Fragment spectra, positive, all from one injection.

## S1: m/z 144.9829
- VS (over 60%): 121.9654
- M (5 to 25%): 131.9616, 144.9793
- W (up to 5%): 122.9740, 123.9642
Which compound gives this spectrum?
Ion formula C5H2N2NaS+; adduct and structure open. This scan alone may not settle the call. Much of the strong signal is not assigned to this ion. RT 10.2 min.

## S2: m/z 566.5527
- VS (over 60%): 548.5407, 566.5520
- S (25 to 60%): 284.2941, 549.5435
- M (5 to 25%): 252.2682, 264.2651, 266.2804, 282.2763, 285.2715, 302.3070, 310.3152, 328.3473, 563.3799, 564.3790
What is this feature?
Ion formula C36H72NO3+; adduct and structure open. This scan alone may not settle the call. RT 10.2 min.

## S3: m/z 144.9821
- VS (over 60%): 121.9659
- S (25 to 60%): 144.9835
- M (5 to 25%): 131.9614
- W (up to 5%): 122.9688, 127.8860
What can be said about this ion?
Likely inorganic or metal-containing ion. Confidence 0.80. RT 10.2 min.

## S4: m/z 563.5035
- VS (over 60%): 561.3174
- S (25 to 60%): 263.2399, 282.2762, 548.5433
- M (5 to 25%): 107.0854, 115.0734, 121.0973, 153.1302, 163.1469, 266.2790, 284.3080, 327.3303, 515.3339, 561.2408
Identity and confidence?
Ion formula probably C36H67O4+. Much of the strong signal is not assigned to this ion. RT 10.2 min.

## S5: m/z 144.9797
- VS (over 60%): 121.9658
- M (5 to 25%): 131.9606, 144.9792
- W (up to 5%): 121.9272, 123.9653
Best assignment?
Likely inorganic or metal-containing ion. Confidence 0.65. RT 10.3 min.

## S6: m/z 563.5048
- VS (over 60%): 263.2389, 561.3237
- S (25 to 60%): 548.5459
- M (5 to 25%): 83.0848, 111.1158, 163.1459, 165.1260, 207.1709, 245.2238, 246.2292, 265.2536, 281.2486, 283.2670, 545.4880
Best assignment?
Ion formula C36H67O4+; adduct and structure open. This scan alone may not settle the call. RT 10.3 min.

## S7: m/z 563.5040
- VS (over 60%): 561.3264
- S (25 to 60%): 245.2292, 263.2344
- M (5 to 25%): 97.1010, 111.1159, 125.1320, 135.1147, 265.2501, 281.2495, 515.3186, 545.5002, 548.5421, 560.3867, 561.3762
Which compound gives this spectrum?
Ion formula C36H67O4+; adduct and structure open. This scan alone may not settle the call. Much of the strong signal is not assigned to this ion. RT 10.3 min.

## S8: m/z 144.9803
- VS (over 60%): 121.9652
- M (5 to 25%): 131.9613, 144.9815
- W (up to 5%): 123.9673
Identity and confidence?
Likely inorganic or metal-containing ion. Confidence 0.80. RT 10.3 min.

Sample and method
Sample origin: Homo sapiens
Acquired on: maXis
Study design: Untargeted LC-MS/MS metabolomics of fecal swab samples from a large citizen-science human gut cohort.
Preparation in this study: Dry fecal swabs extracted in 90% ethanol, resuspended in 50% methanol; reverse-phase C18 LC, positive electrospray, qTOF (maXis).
Clinical group: unhealthy (not otherwise specified)
Extract: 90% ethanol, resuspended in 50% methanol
Material: feces
Dataset: AmericanGut3K dataset
Keywords: Fecal
